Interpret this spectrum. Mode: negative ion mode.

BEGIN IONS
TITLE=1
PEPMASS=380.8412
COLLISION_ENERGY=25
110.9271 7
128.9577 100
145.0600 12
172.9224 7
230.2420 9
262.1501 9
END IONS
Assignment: Reads as inorganic or metal-containing ion. tR 1.2 min.

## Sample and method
Species: Mus musculus
Instrument: Thermo Q Exactive Plus Orbitrap
Sample metadata: material: liver; genotype: LBP overexpression knock-in (LBP KI/KI); time: 16 weeks; method: negative mode, reversed phase C18; treatment: high-fat diet; chromatography: Reversed phase; ACQUITY UPLC CSH C18 (100 x 2.1mm,1.7um)
Project: Lipidomics study on the effect of LBP protein on hepatic lipid composition in mice
